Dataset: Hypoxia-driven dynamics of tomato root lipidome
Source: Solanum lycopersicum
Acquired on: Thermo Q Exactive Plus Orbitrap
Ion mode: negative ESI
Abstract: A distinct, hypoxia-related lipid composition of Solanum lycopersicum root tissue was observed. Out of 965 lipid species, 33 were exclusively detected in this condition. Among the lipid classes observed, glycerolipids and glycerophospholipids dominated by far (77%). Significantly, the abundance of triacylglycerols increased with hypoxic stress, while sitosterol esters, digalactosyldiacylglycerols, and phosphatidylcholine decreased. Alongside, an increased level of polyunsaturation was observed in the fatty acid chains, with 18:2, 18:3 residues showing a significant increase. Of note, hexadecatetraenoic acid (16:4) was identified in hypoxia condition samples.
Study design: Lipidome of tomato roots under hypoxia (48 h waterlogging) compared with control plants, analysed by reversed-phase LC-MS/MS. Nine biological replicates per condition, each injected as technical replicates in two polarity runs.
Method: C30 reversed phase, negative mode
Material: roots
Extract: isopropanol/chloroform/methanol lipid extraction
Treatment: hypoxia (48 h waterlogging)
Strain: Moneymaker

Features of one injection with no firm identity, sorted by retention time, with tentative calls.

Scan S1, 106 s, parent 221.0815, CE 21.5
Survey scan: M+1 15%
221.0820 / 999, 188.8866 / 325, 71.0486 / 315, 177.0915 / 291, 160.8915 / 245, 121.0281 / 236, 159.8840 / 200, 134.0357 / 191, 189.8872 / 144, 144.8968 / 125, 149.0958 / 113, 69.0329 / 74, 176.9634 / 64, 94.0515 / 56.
[M-H]- of C12H14O4; best candidate, uncertain: Monobutyl phthalate, CCCCOC(=O)c1ccccc1C(=O)O.

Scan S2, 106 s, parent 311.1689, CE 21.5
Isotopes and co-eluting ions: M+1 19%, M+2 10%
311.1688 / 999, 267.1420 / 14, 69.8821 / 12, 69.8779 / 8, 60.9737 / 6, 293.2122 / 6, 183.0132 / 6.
Tentative composition C17H27O3S-. A better scan would help confirm this.

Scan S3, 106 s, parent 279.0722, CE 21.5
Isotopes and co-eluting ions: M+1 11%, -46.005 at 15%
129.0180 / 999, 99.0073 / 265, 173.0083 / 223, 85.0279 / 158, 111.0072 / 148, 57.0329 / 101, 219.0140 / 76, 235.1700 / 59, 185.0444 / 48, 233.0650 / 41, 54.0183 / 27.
The ion is C10H15O9-.
